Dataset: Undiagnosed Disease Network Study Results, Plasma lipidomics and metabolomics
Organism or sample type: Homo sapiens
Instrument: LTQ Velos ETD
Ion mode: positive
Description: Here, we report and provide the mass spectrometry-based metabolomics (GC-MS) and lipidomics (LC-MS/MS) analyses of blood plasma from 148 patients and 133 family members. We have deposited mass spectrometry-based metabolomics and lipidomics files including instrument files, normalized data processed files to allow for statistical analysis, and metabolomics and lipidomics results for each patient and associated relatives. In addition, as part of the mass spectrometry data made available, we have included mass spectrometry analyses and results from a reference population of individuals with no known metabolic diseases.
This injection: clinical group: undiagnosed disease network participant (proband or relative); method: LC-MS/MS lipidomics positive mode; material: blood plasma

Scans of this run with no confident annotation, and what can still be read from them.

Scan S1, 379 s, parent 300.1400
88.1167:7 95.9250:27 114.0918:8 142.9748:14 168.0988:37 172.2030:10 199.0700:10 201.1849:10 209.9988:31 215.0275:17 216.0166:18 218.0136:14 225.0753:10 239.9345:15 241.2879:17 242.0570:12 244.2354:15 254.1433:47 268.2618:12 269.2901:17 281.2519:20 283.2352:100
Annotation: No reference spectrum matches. No confident formula. Losses from the precursor: C5H8O4 to 168.0988. Low-mass fragments fit 114.0918 C6H12NO+.

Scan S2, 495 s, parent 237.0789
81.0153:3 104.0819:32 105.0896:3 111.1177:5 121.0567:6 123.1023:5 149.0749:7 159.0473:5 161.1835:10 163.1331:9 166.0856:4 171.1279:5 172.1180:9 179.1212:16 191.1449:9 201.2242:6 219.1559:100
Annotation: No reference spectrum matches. No confident formula.

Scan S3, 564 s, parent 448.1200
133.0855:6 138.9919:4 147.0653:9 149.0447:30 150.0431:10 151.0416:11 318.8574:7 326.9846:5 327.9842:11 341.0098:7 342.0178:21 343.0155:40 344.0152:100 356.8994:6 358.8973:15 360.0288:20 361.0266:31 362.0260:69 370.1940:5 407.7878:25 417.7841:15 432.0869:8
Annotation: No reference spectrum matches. No confident formula. Low-mass fragments fit 149.0447 C5H9O5+, 147.0653 C6H11O4+, 133.0855 C6H13O3+.

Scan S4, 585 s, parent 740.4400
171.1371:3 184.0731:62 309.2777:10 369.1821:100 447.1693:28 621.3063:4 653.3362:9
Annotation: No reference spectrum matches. Formula candidates: C48H58N3O4+ (63% of fragment height).

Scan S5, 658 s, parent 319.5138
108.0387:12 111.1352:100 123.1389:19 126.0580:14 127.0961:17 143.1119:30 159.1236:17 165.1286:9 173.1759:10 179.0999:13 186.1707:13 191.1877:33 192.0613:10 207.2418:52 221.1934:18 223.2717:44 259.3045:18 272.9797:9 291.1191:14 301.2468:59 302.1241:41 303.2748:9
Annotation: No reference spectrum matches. No confident formula.

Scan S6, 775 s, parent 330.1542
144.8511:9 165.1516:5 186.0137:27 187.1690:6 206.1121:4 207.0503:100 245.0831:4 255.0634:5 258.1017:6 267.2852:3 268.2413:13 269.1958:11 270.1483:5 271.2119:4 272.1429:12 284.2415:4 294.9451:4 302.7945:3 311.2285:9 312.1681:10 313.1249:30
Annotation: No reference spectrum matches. Formula candidates: C15H24NO7+ (20% of fragment height).

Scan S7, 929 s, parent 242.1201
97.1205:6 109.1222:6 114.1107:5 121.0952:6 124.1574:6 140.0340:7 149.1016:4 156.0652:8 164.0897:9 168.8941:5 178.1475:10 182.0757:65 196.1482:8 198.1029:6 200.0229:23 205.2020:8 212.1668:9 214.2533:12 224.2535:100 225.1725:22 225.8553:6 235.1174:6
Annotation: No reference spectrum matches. No confident formula.

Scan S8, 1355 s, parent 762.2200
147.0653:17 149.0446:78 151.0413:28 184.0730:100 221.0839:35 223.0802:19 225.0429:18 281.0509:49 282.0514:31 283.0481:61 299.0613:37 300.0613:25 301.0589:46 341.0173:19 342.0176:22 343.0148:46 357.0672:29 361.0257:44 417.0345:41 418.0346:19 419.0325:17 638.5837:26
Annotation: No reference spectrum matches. No confident formula. Low-mass fragments fit 149.0446 C5H9O5+, 147.0653 C6H11O4+.

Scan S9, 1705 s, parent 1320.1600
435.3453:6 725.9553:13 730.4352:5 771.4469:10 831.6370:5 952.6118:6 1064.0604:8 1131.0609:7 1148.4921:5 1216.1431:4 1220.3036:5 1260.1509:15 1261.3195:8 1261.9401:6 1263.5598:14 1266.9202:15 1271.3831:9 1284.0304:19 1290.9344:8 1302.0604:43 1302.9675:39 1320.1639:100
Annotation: Tentative composition C90H152NaO4+. This ion alone may not settle the call.

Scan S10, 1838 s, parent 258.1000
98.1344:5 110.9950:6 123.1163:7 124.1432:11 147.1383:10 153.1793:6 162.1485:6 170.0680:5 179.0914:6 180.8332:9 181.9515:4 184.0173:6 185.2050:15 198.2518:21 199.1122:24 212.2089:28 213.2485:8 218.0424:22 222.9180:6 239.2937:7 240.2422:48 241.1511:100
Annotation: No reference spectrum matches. No confident formula. Low-mass fragments fit 162.1485 C8H20NO2+, 123.1163 C9H15+.
